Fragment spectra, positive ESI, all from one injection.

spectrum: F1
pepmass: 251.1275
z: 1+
57.0707 (0.03)
67.0549 (0.06) [C5H7+]
69.0705 (0.05) [C5H9+]
81.0705 (0.08) [C6H9+]
93.0703 (0.07) [C7H9+]
95.0860 (0.11) [C7H11+]
107.0858 (0.06) [C8H11+]
109.1016 (0.08) [C8H13+]
111.0444 (0.14) [C6H7O2+]
121.1015 (0.09) [C9H13+]
123.0806 (0.04) [C8H11O+]
123.1168 (0.05) [C9H15+]
131.0855 (0.04) [C10H11+]
133.1013 (0.04)
135.1168 (0.04) [C10H15+]
145.1014 (0.04)
149.0233 (1.00) [C8H5O3+]
149.0962 (0.04) [C10H13O+]
159.1169 (0.04)
167.1067 (0.06) [C10H15O2+ (loss of C4H4O2)]
173.1322 (0.05) [C13H17+ (loss of CH2O4)]
177.0547 (0.27) [C10H9O3+ (loss of C4H10O)]
177.1276 (0.03)
177.1639 (0.03)
187.1482 (0.06)
191.1061 (0.04)
191.1429 (0.05)
205.1587 (0.05)
215.1432 (0.05)
219.1378 (0.06)
233.1534 (0.09)
233.1903 (0.03)
251.1267 (0.05) [precursor]
$$$$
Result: Ion C14H19O4+, likely [M+H]+ of C14H18O4; structure open. Class: Benzene and substituted derivatives. Estimated probability 0.91. RT 574 s.
Chance of each structure for C14H18O4 [M+H]+: 2-O-butyl 1-O-ethyl benzene-1,2-dicarboxylate, CCCCOC(=O)c1ccccc1C(=O)OCC, p=30% | 1-O-ethyl 2-O-(2-methylpropyl) benzene-1,2-dicarboxylate, CCOC(=O)c1ccccc1C(=O)OCC(C)C, p=4% | none of these, p=66%

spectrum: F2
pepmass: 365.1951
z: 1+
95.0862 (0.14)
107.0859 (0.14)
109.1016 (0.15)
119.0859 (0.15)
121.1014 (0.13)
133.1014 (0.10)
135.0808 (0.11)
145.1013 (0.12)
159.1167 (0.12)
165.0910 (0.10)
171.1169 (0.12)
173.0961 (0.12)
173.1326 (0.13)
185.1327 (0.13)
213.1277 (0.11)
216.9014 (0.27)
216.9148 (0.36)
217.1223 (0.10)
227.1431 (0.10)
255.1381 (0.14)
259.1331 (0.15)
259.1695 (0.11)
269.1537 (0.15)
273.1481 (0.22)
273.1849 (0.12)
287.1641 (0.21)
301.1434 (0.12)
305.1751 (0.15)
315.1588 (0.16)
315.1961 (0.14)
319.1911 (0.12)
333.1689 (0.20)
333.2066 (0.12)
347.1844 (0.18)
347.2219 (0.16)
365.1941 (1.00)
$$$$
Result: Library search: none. No confident formula. Mass differences fit CH4O to 333.1689, CH2O2 to 319.1911, C2H4O2 to 305.1751, C6H12O6 to 185.1327. Small ions: 173.1326 C13H17+, 171.1169 C13H15+, 159.1167 C12H15+, 145.1013 C11H13+, 135.0808 C9H11O+, 133.1014 C10H13+, 121.1014 C9H13+, 119.0859 C9H11+, 109.1016 C8H13+, 107.0859 C8H11+, 95.0862 C7H11+. RT 562 s.

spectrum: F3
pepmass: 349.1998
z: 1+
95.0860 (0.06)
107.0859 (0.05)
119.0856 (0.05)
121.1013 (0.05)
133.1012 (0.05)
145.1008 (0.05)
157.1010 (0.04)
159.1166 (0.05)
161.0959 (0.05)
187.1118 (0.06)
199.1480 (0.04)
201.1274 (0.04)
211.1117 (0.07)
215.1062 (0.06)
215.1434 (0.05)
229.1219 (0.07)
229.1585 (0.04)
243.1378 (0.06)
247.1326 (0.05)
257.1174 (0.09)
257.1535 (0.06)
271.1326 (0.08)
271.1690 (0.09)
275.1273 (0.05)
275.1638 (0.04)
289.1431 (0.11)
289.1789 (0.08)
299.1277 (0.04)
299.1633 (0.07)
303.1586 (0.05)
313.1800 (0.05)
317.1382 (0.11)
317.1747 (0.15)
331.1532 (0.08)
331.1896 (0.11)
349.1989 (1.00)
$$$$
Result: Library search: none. No confident formula. Mass differences fit H2O to 331.1896, CH4O to 317.1747, 2 H2O to 313.1800, C2H4O2 to 289.1789. Small ions: 159.1166 C12H15+, 157.1010 C12H13+, 133.1012 C10H13+, 121.1013 C9H13+, 119.0856 C9H11+, 107.0859 C8H11+, 95.0860 C7H11+. RT 530 s.

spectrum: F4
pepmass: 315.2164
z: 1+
67.0549 (0.28) [C5H7+]
69.0705 (0.34) [C5H9+]
81.0705 (0.56) [C6H9+]
83.0861 (0.21) [C6H11+]
95.0860 (0.78) [C7H11+]
107.0860 (0.23) [C8H11+]
109.1015 (0.69) [C8H13+]
111.1171 (0.36) [C8H15+]
119.0856 (0.23) [C9H11+]
121.1014 (0.48) [C9H13+]
123.1170 (0.32) [C9H15+]
125.0963 (0.21) [C8H13O+]
133.1012 (0.21) [C10H13+]
135.1170 (0.40) [C10H15+]
137.0961 (0.30) [C9H13O+]
143.1066 (0.27) [C8H15O2+]
145.1014 (0.22) [C11H13+]
151.1481 (0.33) [C11H19+]
171.1016 (0.22) [C9H15O3+]
191.1794 (0.38) [C14H23+]
201.1637 (0.86) [C15H21+]
209.1900 (0.74) [C14H25O+]
211.1481 (0.18) [C16H19+]
216.1597 (0.57)
219.1743 (1.00) [C15H23O+ (loss of C2H8O4)]
227.1424 (0.20)
237.1848 (0.98) [C15H25O2+ (loss of C2H6O3)]
241.1218 (0.27)
247.1691 (0.34) [C16H23O2+ (loss of CH8O3)]
251.2005 (0.90) [C16H27O2+ (loss of CH2O2 + H2O)]
255.1379 (0.35)
255.1737 (0.21)
265.1794 (0.36)
269.1537 (0.23)
283.1905 (0.38) [C16H27O4+ (loss of CH4O)]
297.1848 (0.19)
$$$$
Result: Ion C17H31O5+, likely [M+H]+ of C17H30O5; structure open. Estimated probability 0.83. RT 542 s.

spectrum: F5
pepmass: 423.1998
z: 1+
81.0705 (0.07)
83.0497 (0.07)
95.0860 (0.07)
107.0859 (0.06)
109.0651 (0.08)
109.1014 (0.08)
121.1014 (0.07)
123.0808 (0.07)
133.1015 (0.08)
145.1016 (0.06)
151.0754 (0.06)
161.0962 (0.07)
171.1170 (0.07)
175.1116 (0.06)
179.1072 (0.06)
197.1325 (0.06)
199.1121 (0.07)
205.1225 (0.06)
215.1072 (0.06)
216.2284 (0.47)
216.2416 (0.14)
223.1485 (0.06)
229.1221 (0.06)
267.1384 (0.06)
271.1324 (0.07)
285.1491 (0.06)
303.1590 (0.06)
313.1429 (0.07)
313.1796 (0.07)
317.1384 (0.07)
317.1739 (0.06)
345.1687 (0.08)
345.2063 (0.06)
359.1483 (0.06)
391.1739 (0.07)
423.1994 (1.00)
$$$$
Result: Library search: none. No confident formula. Mass differences fit CH4O to 391.1739. Small ions: 171.1170 C13H15+, 145.1016 C11H13+, 133.1015 C10H13+, 123.0808 C8H11O+, 121.1014 C9H13+, 109.1014 C8H13+, 109.0651 C7H9O+, 107.0859 C8H11+, 95.0860 C7H11+, 83.0497 C5H7O+, 81.0705 C6H9+. RT 548 s.

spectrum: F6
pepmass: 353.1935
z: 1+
71.0862 (0.02) [C5H11+]
81.0704 (0.03) [C6H9+]
83.0860 (0.02) [C6H11+]
93.0705 (0.03) [C7H9+]
95.0860 (0.04) [C7H11+]
99.0808 (0.02) [C6H11O+]
107.0858 (0.03) [C8H11+]
109.0651 (0.02) [C7H9O+]
109.1015 (0.03) [C8H13+]
111.0443 (0.03) [C6H7O2+]
119.0856 (0.02) [C9H11+]
121.1013 (0.05) [C9H13+]
123.0806 (0.02) [C8H11O+]
133.1012 (0.03) [C10H13+]
135.0805 (0.02) [C9H11O+]
135.1168 (0.03) [C10H15+]
137.0960 (0.03) [C9H13O+]
139.0752 (0.02) [C8H11O2+]
147.1167 (0.02) [C11H15+]
149.0961 (0.02) [C10H13O+]
165.1276 (0.02) [C11H17O+]
183.0628 (0.02) [C7H12NaO4+]
191.1066 (0.02) [C12H15O2+]
193.1222 (0.02) [C12H17O2+]
201.1274 (0.02) [C14H17O+]
205.1220 (0.02)
257.1900 (0.02)
261.1488 (0.02) [C16H21O3+ (loss of CH9NaO3)]
271.1689 (0.02)
275.2005 (0.07)
293.1531 (0.02)
293.2111 (0.02)
303.1951 (0.05)
321.2060 (0.08)
335.2206 (0.03)
353.1932 (1.00) [precursor]
$$$$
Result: Composition C17H30NaO6+; not identified further. This ion alone may not settle the call. Estimated probability 0.91. RT 580 s.

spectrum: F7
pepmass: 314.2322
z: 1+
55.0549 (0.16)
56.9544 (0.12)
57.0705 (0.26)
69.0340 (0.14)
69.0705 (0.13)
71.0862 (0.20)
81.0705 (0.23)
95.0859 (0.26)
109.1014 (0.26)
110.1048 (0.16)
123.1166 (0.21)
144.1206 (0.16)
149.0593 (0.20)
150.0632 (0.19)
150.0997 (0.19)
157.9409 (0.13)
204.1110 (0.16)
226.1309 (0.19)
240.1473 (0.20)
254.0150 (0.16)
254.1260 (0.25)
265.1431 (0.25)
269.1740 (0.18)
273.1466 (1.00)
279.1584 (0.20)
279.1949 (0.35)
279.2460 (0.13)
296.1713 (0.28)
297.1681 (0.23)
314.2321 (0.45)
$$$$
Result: Tentative composition C17H32NO4+. RT 554 s.

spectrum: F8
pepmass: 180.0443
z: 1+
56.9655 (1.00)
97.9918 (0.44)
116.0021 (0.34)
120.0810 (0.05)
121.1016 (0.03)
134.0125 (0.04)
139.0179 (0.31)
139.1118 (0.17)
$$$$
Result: Probably not a sample metabolite as such: calcium adduct ion, CaC6H10N3O+. Estimated probability 0.94. RT 555 s.

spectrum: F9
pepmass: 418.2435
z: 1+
101.0601 (0.04) [C5H9O2+]
111.0444 (0.13) [C6H7O2+]
129.0548 (0.11) [C6H9O3+]
147.0652 (0.05) [C6H11O4+]
183.1016 (0.05) [C10H15O3+]
201.1121 (0.42) [C10H17O4+]
255.1588 (0.04) [C14H23O4+]
273.1694 (0.06) [C14H25O5+]
401.2166 (1.00) [C20H33O8+ (loss of NH3)]
$$$$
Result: Likely (AA-BD)2 cylic, O=C1CCCCC(=O)OCCCCOC(=O)CCCCC(=O)OCCCCO1 (C20H32O8, [M+NH4]+). Class: Carboxylic acids and derivatives. Estimated probability 0.70. RT 547 s.
Chance of each structure for C20H32O8 [M+NH4]+: (AA-BD)2 cylic, O=C1CCCCC(=O)OCCCCOC(=O)CCCCC(=O)OCCCCO1, p=70% | none of these, p=30%

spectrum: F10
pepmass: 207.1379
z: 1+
81.0704 (0.02) [C6H9+]
95.0861 (0.03) [C7H11+]
105.0702 (0.03) [C8H9+]
107.0859 (0.02) [C8H11+]
109.0651 (0.01) [C7H9O+ (loss of C6H10O)]
109.1014 (0.03) [C8H13+ (loss of C5H6O2)]
115.9643 (0.12)
119.0858 (0.03) [C9H11+ (loss of C4H8O2)]
121.1013 (0.01) [C9H13+ (loss of C4H6O2)]
123.0805 (0.01) [C8H11O+ (loss of C5H8O)]
123.1170 (0.04) [C9H15+ (loss of C4H4O2)]
133.1013 (0.03) [C10H13+ (loss of C3H6O2)]
133.9746 (0.05)
135.1169 (0.01) [C10H15+ (loss of C3H4O2)]
137.0959 (0.01) [C9H13O+ (loss of C4H6O)]
137.1323 (0.01) [C10H17+ (loss of C3H2O2)]
147.0801 (0.02) [C10H11O+ (loss of C3H8O)]
147.1169 (0.05) [C11H15+ (loss of C2H4O2)]
149.1326 (0.01) [C11H17+ (loss of C2H2O2)]
151.0752 (0.02) [C9H11O2+ (loss of C4H8)]
156.9906 (0.07)
161.0962 (0.01) [C11H13O+ (loss of C2H6O)]
161.1324 (0.04) [C12H17+ (loss of CH2O2)]
165.0909 (0.01) [C10H13O2+ (loss of C3H6)]
165.1270 (0.02) [C11H17O+ (loss of C2H2O)]
165.9910 (0.01)
169.0859 (0.06)
171.1166 (0.01) [C13H15+ (loss of 2 H2O)]
175.0753 (0.01)
179.1065 (0.01) [C11H15O2+ (loss of C2H4)]
179.1431 (0.02) [C12H19O+ (loss of CO)]
184.0016 (0.03)
189.1275 (0.04) [C13H17O+ (loss of H2O)]
189.1637 (0.04)
192.0934 (0.01)
207.1379 (1.00) [precursor]
$$$$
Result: Composition C13H19O2+; not identified further. Estimated probability 0.99. RT 585 s.

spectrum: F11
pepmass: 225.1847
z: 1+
69.0705 (0.15) [C5H9+]
81.0704 (0.23) [C6H9+]
83.0861 (0.25) [C6H11+]
93.0703 (0.14) [C7H9+]
95.0860 (0.41) [C7H11+]
100.1125 (1.00)
105.0703 (0.15) [C8H9+]
107.0859 (0.17) [C8H11+]
109.0652 (0.12) [C7H9O+]
109.1015 (0.39) [C8H13+]
119.0858 (0.14) [C9H11+]
121.1016 (0.11) [C9H13+]
123.0805 (0.16) [C8H11O+]
123.1171 (0.20) [C9H15+]
133.1013 (0.17)
137.1325 (0.12) [C10H17+ (loss of C4H8O2)]
143.1178 (0.19)
147.1169 (0.32) [C11H15+ (loss of C3H10O2)]
149.1325 (0.21) [C11H17+ (loss of C3H8O2)]
151.1116 (0.11) [C10H15O+ (loss of C4H10O)]
151.1482 (0.11) [C11H19+ (loss of C3H6O2)]
161.1328 (0.13) [C12H17+ (loss of C2H8O2)]
165.0911 (0.11)
165.1274 (0.15) [C11H17O+ (loss of C3H8O)]
169.1013 (0.15)
175.1117 (0.11)
179.1429 (0.14) [C12H19O+ (loss of C2H6O)]
179.1794 (0.33) [C13H23+ (loss of CH2O2)]
189.1636 (0.20) [C14H21+ (loss of 2 H2O)]
192.0931 (0.22)
193.1225 (0.31)
197.1327 (0.16)
197.1537 (0.18) [C12H21O2+ (loss of C2H4)]
207.1168 (0.52)
207.1378 (0.19)
210.1037 (0.13)
$$$$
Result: Composition C14H25O2+; not identified further. Estimated probability 0.96. RT 552 s.

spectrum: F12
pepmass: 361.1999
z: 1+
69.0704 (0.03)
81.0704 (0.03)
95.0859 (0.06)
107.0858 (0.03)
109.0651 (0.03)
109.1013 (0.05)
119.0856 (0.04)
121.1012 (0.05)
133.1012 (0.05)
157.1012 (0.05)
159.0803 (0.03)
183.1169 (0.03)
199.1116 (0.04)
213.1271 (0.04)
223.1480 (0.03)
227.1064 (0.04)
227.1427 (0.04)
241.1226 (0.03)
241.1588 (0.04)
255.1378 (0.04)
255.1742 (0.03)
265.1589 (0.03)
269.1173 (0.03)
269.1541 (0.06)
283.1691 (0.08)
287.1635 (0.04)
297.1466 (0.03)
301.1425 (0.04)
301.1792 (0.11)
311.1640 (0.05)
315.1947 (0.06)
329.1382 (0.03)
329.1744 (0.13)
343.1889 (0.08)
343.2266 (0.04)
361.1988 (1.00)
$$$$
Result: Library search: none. No confident formula. Mass differences fit CH4O to 329.1744, CH2O2 to 315.1947, C2H4O2 to 301.1792. Small ions: 157.1012 C12H13+, 133.1012 C10H13+, 121.1012 C9H13+, 119.0856 C9H11+, 109.1013 C8H13+, 109.0651 C7H9O+, 107.0858 C8H11+, 95.0859 C7H11+, 81.0704 C6H9+, 69.0704 C5H9+. RT 572 s.

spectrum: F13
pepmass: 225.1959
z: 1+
69.0706 (0.04) [C5H9+]
81.0704 (0.06) [C6H9+]
83.0861 (0.06) [C6H11+]
91.0548 (0.02) [C7H7+]
93.0703 (0.02) [C7H9+]
95.0494 (0.02) [C6H7O+]
95.0860 (0.07) [C7H11+]
100.1125 (0.24) [C6H14N+]
105.0702 (0.04) [C8H9+]
107.0858 (0.03) [C8H11+]
109.0648 (0.03) [C7H9O+]
109.1015 (0.05) [C8H13+]
119.0857 (0.05) [C9H11+]
121.1014 (0.03) [C9H13+]
123.0804 (0.03) [C8H11O+]
123.1169 (0.04) [C9H15+]
133.1012 (0.08) [C10H13+ (loss of C3H12N2O)]
137.0960 (0.02) [C9H13O+ (loss of C4H12N2)]
137.1324 (0.03) [C10H17+ (loss of C3H8N2O)]
143.1180 (0.05) [C7H15N2O+ (loss of C6H10)]
147.1168 (0.11) [C11H15+ (loss of C2H10N2O)]
149.1324 (0.02) [C11H17+ (loss of C2H8N2O)]
151.1119 (0.05) [C10H15O+ (loss of C3H10N2)]
161.1322 (0.05) [C12H17+ (loss of CH8N2O)]
165.0910 (0.03)
165.1274 (0.07) [C11H17O+ (loss of C2H8N2)]
175.1115 (0.03)
179.1428 (0.03) [C12H19O+ (loss of CH6N2)]
183.1167 (0.02)
189.1273 (0.04)
189.1639 (0.02)
193.1222 (0.08)
197.0958 (0.02)
207.1379 (0.06)
220.9272 (0.03)
225.1959 (1.00) [precursor]
$$$$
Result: [M+H]+ of C13H24N2O; best candidate, uncertain: Dicyclohexylurea, O=C(NC1CCCCC1)NC1CCCCC1. Estimated probability 0.68. RT 543 s.
Chance of each structure for C13H24N2O [M+H]+: Dicyclohexylurea, O=C(NC1CCCCC1)NC1CCCCC1, p=68% | none of these, p=32%

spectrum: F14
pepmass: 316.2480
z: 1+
57.0343 (0.08) [C3H5O+]
71.0499 (0.18) [C4H7O+]
81.0704 (0.12) [C6H9+]
83.0860 (0.16) [C6H11+]
85.0655 (0.09) [C5H9O+]
93.0703 (0.10) [C7H9+]
95.0860 (0.29) [C7H11+]
97.1016 (0.12) [C7H13+]
107.0859 (0.09) [C8H11+]
109.1015 (0.39) [C8H13+]
111.0808 (0.43) [C7H11O+]
119.0858 (0.11) [C9H11+]
121.1013 (0.18) [C9H13+]
123.1169 (0.14) [C9H15+]
125.0961 (0.11) [C8H13O+]
135.1171 (0.10) [C10H15+]
137.0958 (0.09) [C9H13O+]
147.1168 (0.12) [C11H15+]
149.1327 (0.13) [C11H17+]
150.0631 (0.09)
157.0860 (0.08) [C8H13O3+]
161.1322 (0.09) [C12H17+]
189.1125 (0.21) [C9H17O4+]
203.1795 (0.94) [C15H23+]
216.2731 (0.78)
221.1900 (0.60) [C15H25O+ (loss of C2H9NO3)]
243.1015 (0.14)
249.1848 (0.35) [C16H25O2+ (loss of CH9NO2)]
253.1432 (0.37)
267.1591 (0.13)
267.1953 (1.00) [C16H27O3+ (loss of CH7NO)]
275.1621 (0.25)
281.2108 (0.23) [C17H29O3+ (loss of H2O + NH3)]
298.2163 (0.21)
299.2216 (0.19) [C17H31O4+ (loss of NH3)]
302.1956 (0.08)
$$$$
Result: Ion C17H34NO4+, likely [M+NH4]+ of C17H30O4; structure open. Estimated probability 0.86. RT 561 s.

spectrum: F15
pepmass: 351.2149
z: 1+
81.0705 (0.05) [C6H9+]
93.0703 (0.07) [C7H9+]
95.0860 (0.06) [C7H11+]
107.0860 (0.10) [C8H11+]
109.1016 (0.07) [C8H13+]
119.0858 (0.08) [C9H11+]
121.1015 (0.08) [C9H13+]
123.0806 (0.06) [C8H11O+]
133.1014 (0.06) [C10H13+]
135.1169 (0.05) [C10H15+]
137.0960 (0.05) [C9H13O+]
145.1011 (0.05) [C11H13+]
147.0804 (0.05) [C10H11O+]
147.1169 (0.06) [C11H15+]
149.0963 (0.06) [C10H13O+]
159.1170 (0.05) [C12H15+]
161.1324 (0.05) [C12H17+]
171.1167 (0.06) [C13H15+]
175.1119 (0.04) [C12H15O+]
199.1481 (0.05) [C15H19+]
217.1224 (0.06)
220.9423 (0.08)
245.1541 (0.05) [C16H21O2+]
259.1332 (0.06)
259.2054 (0.06) [C18H27O+ (loss of H5NaO4)]
273.1485 (0.05)
273.1847 (0.05) [C18H25O2+ (loss of H7NaO3)]
277.1430 (0.05)
287.1642 (0.05)
291.1592 (0.05)
291.1953 (0.04) [C18H27O3+ (loss of H5NaO2)]
301.1800 (0.06)
319.1539 (0.11)
319.1893 (0.11) [C17H28NaO4+ (loss of CH4O)]
333.2039 (0.07) [C18H30NaO4+ (loss of H2O)]
351.2146 (1.00) [precursor]
$$$$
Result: Ion C18H32NaO5+, likely [M+Na]+ of C18H32O5; structure open. This ion alone may not settle the call. Estimated probability 0.70. RT 564 s.

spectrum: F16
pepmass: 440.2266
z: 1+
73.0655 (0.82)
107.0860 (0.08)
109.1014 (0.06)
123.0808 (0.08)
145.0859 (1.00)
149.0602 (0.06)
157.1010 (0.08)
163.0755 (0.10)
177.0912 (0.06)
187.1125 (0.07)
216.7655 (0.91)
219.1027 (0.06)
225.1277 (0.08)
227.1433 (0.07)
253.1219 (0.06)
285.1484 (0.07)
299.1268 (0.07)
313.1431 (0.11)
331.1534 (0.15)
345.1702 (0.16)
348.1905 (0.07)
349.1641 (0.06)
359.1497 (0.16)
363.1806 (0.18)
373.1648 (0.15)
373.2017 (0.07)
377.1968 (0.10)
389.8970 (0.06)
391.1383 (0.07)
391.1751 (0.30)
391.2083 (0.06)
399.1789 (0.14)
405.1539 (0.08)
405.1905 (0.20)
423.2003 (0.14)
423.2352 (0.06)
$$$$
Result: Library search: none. No confident formula. Mass differences fit NH3 to 423.2003, H2O + NH3 to 405.1905. Small ions: 157.1010 C12H13+, 145.0859 C7H13O3+, 123.0808 C8H11O+, 109.1014 C8H13+, 107.0860 C8H11+, 73.0655 C4H9O+. RT 528 s.

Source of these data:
Source given for the study: environmental samples
Extract: PPL solid-phase extraction
Material: algae extract 5% in marine DOM
Method: laboratory 8
Data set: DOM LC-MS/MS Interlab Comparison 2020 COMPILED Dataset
